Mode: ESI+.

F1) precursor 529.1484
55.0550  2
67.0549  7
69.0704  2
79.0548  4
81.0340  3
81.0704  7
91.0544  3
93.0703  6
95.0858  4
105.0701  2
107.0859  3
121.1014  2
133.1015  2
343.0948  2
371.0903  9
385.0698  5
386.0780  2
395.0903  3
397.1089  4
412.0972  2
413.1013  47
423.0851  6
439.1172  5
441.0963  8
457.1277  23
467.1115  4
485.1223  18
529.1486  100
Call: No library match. Formula candidates: C30H25O9+, score 0.78; C22H29N2O11S+, score 0.09. If C30H25O9+: peaks explained: 485.1223 C28H21O8+, 467.1115 C28H19O7+, 457.1277 C27H21O7+, 441.0963 C26H17O7+, 439.1172 C27H19O6+, 423.0851 C26H15O6+, 413.1013 C25H17O6+, 397.1089 C25H17O5+, 395.0903 C25H15O5+, 385.0698 C23H13O6+, 371.0903 C23H15O5+, 133.1015 C10H13+, 121.1014 C9H13+, 107.0859 C8H11+, 105.0701 C8H9+, 95.0858 C7H11+, 93.0703 C7H9+, 91.0544 C7H7+, 81.0704 C6H9+, 81.0340 C5H5O+, 79.0548 C6H7+, 69.0704 C5H9+, 67.0549 C5H7+, 55.0550 C4H7+. CE 27.5.

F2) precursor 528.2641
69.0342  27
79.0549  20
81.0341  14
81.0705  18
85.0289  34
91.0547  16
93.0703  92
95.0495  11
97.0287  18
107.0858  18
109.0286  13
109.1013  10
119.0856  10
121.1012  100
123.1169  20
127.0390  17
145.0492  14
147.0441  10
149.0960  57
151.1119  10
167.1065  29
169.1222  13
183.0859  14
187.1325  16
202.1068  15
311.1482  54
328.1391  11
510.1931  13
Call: Best ion formula, uncertain: C22H42NO13+. Estimated probability 0.83. CE 27.5.
Peaks:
  202.1068 = C9H16NO4+
  187.1325 = C10H19O3+
  183.0859 = C6H15O6+
  169.1222 = C10H17O2+
  167.1065 = C10H15O2+
  151.1119 = C10H15O+
  149.0960 = C10H13O+
  147.0441 = C9H7O2+
  145.0492 = C6H9O4+
  127.0390 = C6H7O3+
  123.1169 = C9H15+
  121.1012 = C9H13+
  119.0856 = C9H11+
  109.1013 = C8H13+
  109.0286 = C6H5O2+
  107.0858 = C8H11+
  97.0287 = C5H5O2+
  95.0495 = C6H7O+
  93.0703 = C7H9+
  91.0547 = C7H7+
  85.0289 = C4H5O2+
  81.0705 = C6H9+
  81.0341 = C5H5O+
  79.0549 = C6H7+
  69.0342 = C4H5O+

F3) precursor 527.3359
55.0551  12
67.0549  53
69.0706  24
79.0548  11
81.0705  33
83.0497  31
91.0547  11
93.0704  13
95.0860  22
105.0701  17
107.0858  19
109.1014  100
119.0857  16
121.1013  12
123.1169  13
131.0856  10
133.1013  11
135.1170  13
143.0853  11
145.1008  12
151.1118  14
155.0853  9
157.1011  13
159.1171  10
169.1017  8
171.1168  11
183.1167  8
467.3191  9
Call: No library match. Formula: undetermined. Small ions: 171.1168 C13H15+, 169.1017 C13H13+, 159.1171 C12H15+, 157.1011 C12H13+, 155.0853 C12H11+, 151.1118 C10H15O+, 145.1008 C11H13+, 143.0853 C11H11+, 135.1170 C10H15+, 133.1013 C10H13+, 131.0856 C10H11+, 123.1169 C9H15+, 121.1013 C9H13+, 119.0857 C9H11+, 109.1014 C8H13+, 107.0858 C8H11+, 105.0701 C8H9+, 95.0860 C7H11+, 93.0704 C7H9+, 91.0547 C7H7+, 83.0497 C5H7O+, 81.0705 C6H9+, 79.0548 C6H7+, 69.0706 C5H9+. CE 27.5.
